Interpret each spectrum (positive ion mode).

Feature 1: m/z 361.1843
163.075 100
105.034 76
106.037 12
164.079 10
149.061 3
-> Best ion formula, uncertain: C20H26NO5+. The selected precursor is its M+1 isotope peak. It comes off at 3.6 min.

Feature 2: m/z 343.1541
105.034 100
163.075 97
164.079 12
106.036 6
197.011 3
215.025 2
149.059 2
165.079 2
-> [M+H]+ of C20H22O5; best candidate, uncertain: Di(propylene glycol) dibenzoate, CC(COCC(C)OC(=O)c1ccccc1)OC(=O)c1ccccc1. Likely class: Benzene and substituted derivatives. It comes off at 3.7 min.
Peaks:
m/z 105.034 C7H5O+
m/z 163.075 C10H11O2+
Ranked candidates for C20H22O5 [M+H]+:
Di(propylene glycol) dibenzoate, CC(COCC(C)OC(=O)c1ccccc1)OC(=O)c1ccccc1 0.61
2-(2-benzoyloxypropoxy)propyl benzoate, CC(COC(=O)c1ccccc1)OCC(C)OC(=O)c1ccccc1 0.11
3-(3-benzoyloxypropoxy)propyl benzoate, O=C(OCCCOCCCOC(=O)c1ccccc1)c1ccccc1 0.10
2-(1-benzoyloxypropan-2-yloxy)propyl benzoate, CC(COC(=O)c1ccccc1)OC(C)COC(=O)c1ccccc1 0.09
not listed 0.09

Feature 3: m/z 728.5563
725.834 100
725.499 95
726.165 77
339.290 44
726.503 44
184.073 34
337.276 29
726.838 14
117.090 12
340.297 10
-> Best ion formula, uncertain: C41H79NO7P+. Much of the strong signal is not assigned to this ion. It comes off at 9.9 min.

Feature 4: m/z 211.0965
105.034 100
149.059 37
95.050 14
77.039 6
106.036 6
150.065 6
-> Likely 2-(2-Hydroxyethoxy)ethyl benzoate, O=C(OCCOCCO)c1ccccc1 (C11H14O4, [M+H]+). Likely class: Benzene and substituted derivatives. It comes off at 4.6 min.
Peaks:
m/z 77.039 C6H5+ phenyl
m/z 95.050 C6H7O+
m/z 105.034 C7H5O+ benzoyl
m/z 149.059 C9H9O2+ (piece *CCOC(=O)c1ccccc1)
Ranked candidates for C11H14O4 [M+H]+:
2-(2-Hydroxyethoxy)ethyl benzoate, O=C(OCCOCCO)c1ccccc1 0.75
not listed 0.25

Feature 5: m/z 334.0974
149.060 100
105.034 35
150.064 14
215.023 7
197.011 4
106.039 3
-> No formula scored well. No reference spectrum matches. It comes off at 7.9 min.

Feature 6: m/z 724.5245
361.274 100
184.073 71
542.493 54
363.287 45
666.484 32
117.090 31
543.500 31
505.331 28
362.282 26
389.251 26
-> Best ion formula, uncertain: C41H75NO7P+. It comes off at 8.9 min.
Peaks:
m/z 117.090 C6H13O2+
m/z 184.073 C5H15NO4P+
m/z 361.274 C23H37O3+
m/z 363.287 C23H39O3+
m/z 505.331 C26H50O7P+
m/z 542.493 C36H64NO2+
m/z 666.484 C38H69NO6P+ (loss of C3H6O)

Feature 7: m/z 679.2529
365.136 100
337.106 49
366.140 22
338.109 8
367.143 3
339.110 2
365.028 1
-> Formula candidates: C40H39O10+ (score 0.13, explains 100%). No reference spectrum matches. It comes off at 7.0 min.

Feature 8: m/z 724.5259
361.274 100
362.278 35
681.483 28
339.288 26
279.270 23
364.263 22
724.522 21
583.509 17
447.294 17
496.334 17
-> Best ion formula, uncertain: C39H76NNaO7P+. Likely class: Glycerophospholipids. Another ion of the same compound would help confirm this. It comes off at 9.2 min.
Peaks:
m/z 583.509 C37H68NaO3+
m/z 681.483 C37H71NaO7P+ (loss of C2H5N)
m/z 724.522 precursor

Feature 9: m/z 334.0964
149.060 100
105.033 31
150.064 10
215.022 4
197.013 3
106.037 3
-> No formula scored well. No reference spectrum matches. It comes off at 4.6 min.

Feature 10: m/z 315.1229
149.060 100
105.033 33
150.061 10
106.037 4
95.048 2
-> [M+H]+ of C18H18O5; probably Diethylene glycol dibenzoate, O=C(OCCOCCOC(=O)c1ccccc1)c1ccccc1 or a near isomer. It comes off at 9.3 min.
Peaks:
m/z 105.033 C7H5O+
m/z 149.060 C9H9O2+
Ranked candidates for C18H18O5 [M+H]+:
Diethylene glycol dibenzoate, O=C(OCCOCCOC(=O)c1ccccc1)c1ccccc1 0.42
not listed 0.58

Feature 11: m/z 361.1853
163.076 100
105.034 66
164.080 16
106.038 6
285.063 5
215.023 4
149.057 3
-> Best ion formula, uncertain: C20H26NO5+. The selected precursor is its M+1 isotope peak. It comes off at 4.1 min.

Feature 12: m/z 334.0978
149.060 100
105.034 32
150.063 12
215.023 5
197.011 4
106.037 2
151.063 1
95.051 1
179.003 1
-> No formula scored well. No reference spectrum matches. It comes off at 4.8 min.

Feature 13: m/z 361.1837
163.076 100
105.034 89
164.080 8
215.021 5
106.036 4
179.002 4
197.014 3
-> [M+NH4]+ of C20H22O5; best candidate, uncertain: Di(propylene glycol) dibenzoate, CC(COCC(C)OC(=O)c1ccccc1)OC(=O)c1ccccc1. The selected precursor is its M+1 isotope peak. It comes off at 4.5 min.

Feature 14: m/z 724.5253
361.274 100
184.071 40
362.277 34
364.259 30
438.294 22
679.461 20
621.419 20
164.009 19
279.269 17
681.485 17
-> Best ion formula, uncertain: C41H75NO7P+. Likely class: Glycerophospholipids. It comes off at 9.1 min.
Peaks:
m/z 164.009 C4H7NO4P+
m/z 279.269 C19H35O+
m/z 361.274 C23H37O3+
m/z 364.259 C18H39NO4P+
m/z 438.294 C21H45NO6P+
m/z 681.485 C39H70O7P+ (loss of C2H5N)

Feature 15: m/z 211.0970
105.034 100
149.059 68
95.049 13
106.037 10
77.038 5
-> Likely 2-(2-Hydroxyethoxy)ethyl benzoate, O=C(OCCOCCO)c1ccccc1 (C11H14O4, [M+H]+). It comes off at 4.0 min.
Peaks:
m/z 77.038 C6H5+ phenyl
m/z 95.049 C6H7O+
m/z 105.034 C7H5O+ benzoyl
m/z 149.059 C9H9O2+ (piece *CCOC(=O)c1ccccc1)
Ranked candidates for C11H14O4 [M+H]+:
2-(2-Hydroxyethoxy)ethyl benzoate, O=C(OCCOCCO)c1ccccc1 0.75
not listed 0.25

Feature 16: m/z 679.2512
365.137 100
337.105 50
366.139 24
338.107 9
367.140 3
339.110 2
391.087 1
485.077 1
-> [2M+Na]+ of C19H20O5; best candidate, uncertain: 2-(2-benzoyloxyethoxy)ethyl 4-methylbenzoate, Cc1ccc(C(=O)OCCOCCOC(=O)c2ccccc2)cc1. Likely class: Benzene and substituted derivatives. Another ion of the same compound would help confirm this. It comes off at 6.4 min.

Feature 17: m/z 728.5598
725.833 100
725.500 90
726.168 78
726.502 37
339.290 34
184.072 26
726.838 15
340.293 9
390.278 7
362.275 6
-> Best ion formula, uncertain: C41H79NO7P+. Much of the strong signal is not assigned to this ion. It comes off at 9.4 min.

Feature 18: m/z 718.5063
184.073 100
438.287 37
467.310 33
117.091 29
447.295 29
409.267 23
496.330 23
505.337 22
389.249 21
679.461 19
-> Formula candidates: C38H73NO9P+ (score 0.18, explains 92%). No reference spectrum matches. It comes off at 9.7 min.

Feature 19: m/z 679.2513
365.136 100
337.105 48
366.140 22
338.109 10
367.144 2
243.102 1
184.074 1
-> Formula candidates: C40H39O10+ (score 0.13, explains 100%). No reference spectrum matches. It comes off at 8.5 min.

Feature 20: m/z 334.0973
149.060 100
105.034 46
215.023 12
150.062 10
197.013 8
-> No formula scored well. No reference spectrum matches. It comes off at 7.1 min.

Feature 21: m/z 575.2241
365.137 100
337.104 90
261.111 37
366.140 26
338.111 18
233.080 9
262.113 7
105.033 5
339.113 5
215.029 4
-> Likely formula C31H36O9 ([M+Na]+, ion C31H36NaO9+). It comes off at 4.4 min.
Peaks:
m/z 105.033 C7H5O+

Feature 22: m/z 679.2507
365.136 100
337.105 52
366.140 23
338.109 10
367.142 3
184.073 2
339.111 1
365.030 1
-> Formula candidates: C40H39O10+ (score 0.09, explains 100%). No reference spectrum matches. It comes off at 7.5 min.

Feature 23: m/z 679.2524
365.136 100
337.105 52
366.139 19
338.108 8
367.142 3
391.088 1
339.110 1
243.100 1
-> Formula candidates: C33H43O15+ (score 0.08, explains 100%). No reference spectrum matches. It comes off at 3.8 min.

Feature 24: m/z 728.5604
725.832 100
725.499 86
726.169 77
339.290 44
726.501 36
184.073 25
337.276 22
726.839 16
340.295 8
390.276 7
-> Best ion formula, uncertain: C41H79NO7P+. Much of the strong signal is not assigned to this ion. It comes off at 9.8 min.

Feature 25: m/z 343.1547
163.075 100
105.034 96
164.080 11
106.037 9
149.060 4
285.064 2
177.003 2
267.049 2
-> [M+H]+ of C20H22O5; best candidate, uncertain: Di(propylene glycol) dibenzoate, CC(COCC(C)OC(=O)c1ccccc1)OC(=O)c1ccccc1. It comes off at 4.8 min.
Peaks:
m/z 105.034 C7H5O+
m/z 163.075 C10H11O2+
Ranked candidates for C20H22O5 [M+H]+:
Di(propylene glycol) dibenzoate, CC(COCC(C)OC(=O)c1ccccc1)OC(=O)c1ccccc1 0.61
2-(2-benzoyloxypropoxy)propyl benzoate, CC(COC(=O)c1ccccc1)OCC(C)OC(=O)c1ccccc1 0.11
3-(3-benzoyloxypropoxy)propyl benzoate, O=C(OCCCOCCCOC(=O)c1ccccc1)c1ccccc1 0.10
2-(1-benzoyloxypropan-2-yloxy)propyl benzoate, CC(COC(=O)c1ccccc1)OC(C)COC(=O)c1ccccc1 0.09
not listed 0.09

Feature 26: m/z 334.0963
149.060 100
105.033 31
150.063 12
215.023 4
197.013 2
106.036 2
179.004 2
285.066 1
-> No formula scored well. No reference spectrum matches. It comes off at 4.8 min.

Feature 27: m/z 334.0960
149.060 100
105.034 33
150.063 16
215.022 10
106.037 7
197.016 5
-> Formula candidates: C15H17N3O4P+ (score 0.08, explains 100%). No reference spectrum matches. It comes off at 7.6 min.

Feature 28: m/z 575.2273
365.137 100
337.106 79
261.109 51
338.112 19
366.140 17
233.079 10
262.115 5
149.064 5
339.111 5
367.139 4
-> Likely formula C31H36O9 ([M+Na]+, ion C31H36NaO9+). It comes off at 4.5 min.
Peaks:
m/z 261.109 C13H18NaO4+

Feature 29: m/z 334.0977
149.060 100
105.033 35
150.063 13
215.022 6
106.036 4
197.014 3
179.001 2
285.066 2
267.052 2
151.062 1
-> No formula scored well. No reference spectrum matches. It comes off at 5.3 min.

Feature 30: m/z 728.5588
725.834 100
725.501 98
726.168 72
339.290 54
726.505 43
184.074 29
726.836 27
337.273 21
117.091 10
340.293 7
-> Best ion formula, uncertain: C41H79NO7P+. Much of the strong signal is not assigned to this ion. It comes off at 9.9 min.

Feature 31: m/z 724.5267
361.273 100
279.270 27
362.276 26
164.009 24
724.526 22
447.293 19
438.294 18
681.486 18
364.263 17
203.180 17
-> Best ion formula, uncertain: C41H75NO7P+. Likely class: Glycerophospholipids. It comes off at 9.2 min.
Peaks:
m/z 203.180 C15H23+
m/z 279.270 C19H35O+
m/z 361.273 C23H37O3+
m/z 438.294 C21H45NO6P+
m/z 681.486 C39H70O7P+ (loss of C2H5N)
m/z 724.526 precursor

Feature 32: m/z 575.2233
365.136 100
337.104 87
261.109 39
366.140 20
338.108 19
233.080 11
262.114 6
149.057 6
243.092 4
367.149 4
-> Likely formula C31H36O9 ([M+Na]+, ion C31H36NaO9+). It comes off at 4.2 min.
Peaks:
m/z 149.057 C7H10NaO2+
m/z 261.109 C13H18NaO4+

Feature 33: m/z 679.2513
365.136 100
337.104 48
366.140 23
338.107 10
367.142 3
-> Formula candidates: C40H39O10+ (score 0.14, explains 100%). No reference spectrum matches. It comes off at 9.6 min.

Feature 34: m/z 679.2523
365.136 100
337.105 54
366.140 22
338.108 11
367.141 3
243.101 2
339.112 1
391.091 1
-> Formula candidates: C33H43O15+ (score 0.08, explains 100%). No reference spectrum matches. It comes off at 4.3 min.

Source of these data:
Organism or sample type: Homo sapiens
Instrument: maXis
Study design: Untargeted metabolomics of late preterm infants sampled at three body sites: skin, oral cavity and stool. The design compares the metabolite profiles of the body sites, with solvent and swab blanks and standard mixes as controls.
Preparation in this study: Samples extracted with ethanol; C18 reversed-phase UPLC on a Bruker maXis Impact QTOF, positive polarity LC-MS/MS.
Clinical group: healthy late preterm infant
Method: C18 RP-UPLC maXis Impact positive mode
Material: oral cavity swab
